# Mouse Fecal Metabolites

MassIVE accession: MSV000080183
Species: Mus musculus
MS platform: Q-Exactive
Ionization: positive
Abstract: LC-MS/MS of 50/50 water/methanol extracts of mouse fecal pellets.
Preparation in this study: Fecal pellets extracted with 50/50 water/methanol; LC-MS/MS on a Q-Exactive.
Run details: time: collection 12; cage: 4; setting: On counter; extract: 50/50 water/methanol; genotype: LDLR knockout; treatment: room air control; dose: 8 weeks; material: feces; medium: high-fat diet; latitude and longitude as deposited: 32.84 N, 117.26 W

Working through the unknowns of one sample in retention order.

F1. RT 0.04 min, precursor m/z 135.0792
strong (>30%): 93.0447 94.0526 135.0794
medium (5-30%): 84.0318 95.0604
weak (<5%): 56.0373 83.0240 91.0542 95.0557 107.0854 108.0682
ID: Small ions: 95.0604 C5H7N2+, 93.0447 C5H5N2+.

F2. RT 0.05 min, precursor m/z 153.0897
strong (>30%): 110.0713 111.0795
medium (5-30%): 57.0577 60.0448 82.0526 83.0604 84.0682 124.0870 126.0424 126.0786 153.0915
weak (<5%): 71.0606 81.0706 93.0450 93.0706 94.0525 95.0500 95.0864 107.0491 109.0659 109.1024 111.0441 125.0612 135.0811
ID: Reads as inorganic or metal-containing ion. A better scan would help confirm this.

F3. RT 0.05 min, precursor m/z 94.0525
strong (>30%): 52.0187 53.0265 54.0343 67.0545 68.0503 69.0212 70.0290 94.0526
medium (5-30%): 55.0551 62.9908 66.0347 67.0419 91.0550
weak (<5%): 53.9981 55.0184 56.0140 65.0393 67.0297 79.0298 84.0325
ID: Losses from the precursor: HCN to 67.0419. Small ions: 66.0347 C4H4N+, 54.0343 C3H4N+, 52.0187 C3H2N+.

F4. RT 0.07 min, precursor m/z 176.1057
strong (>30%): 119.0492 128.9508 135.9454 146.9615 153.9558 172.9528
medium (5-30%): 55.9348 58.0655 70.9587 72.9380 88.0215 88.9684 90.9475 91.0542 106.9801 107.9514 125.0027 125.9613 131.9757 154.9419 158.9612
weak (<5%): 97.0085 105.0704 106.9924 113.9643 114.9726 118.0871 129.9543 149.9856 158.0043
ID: Ion formula probably C9H15NNaO+. This ion alone may not settle the call. Some main peaks are unassigned, so the spectrum may be mixed.

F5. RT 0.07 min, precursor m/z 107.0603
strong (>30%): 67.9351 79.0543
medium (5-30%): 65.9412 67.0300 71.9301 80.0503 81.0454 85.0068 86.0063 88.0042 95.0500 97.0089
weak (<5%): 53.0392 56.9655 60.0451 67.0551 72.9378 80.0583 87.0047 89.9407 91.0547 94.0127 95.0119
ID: Ion formula probably C6H7N2+.

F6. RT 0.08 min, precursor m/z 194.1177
strong (>30%): 135.0441 [C8H7O2+ (C3H9N lost)] 194.1177 [precursor]
medium (5-30%): 58.0655 [C3H8N+] 131.9511 136.0479 149.9634 170.9729 172.9530 172.9799 188.9275
weak (<5%): 55.9352 83.9306 85.9460 93.0705 102.9489 103.9567 107.0502 [C7H7O+ (C4H9NO lost)] 109.9588 113.9648 118.9441 119.9525 121.9677 125.9655 126.9734 140.9527 141.9721 142.9682 142.9802 143.9762 144.9848 156.9589 167.9741 170.9153 190.9646 190.9901
ID: Ion formula C11H16NO2+; adduct and structure open. A better scan would help confirm this.

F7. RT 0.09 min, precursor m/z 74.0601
strong (>30%): 56.0499 [C3H6N+ (H2O lost)] 74.0602 [precursor]
medium (5-30%): 55.0547 57.0339 [C3H5O+ (NH3 lost)] 58.0296 [C2H4NO+ (CH4 lost)] 59.5215 71.0293
weak (<5%): 55.0526 55.9352 56.9656 60.5205 64.9551 68.5272 72.0288
ID: Ion C3H8NO+, likely [M+H]+ of C3H7NO; structure open.
Chance of each structure for C3H7NO [M+H]+: Propanamide, CCC(N)=O (16%); Aminoacetone, CC(=O)CN (12%); N-Methylacetamide, CNC(C)=O (9%); Acetone oxime, CC(C)=NO (6%); 3-Aminopropanal, NCCC=O (4%); none of these (53%)

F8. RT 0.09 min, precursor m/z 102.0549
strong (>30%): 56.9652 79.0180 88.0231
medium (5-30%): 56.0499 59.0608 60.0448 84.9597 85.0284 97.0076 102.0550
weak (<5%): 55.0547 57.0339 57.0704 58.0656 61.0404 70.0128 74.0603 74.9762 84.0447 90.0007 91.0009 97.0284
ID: Ion formula probably C4H8NO2+. Some main peaks are unassigned, so the spectrum may be mixed.
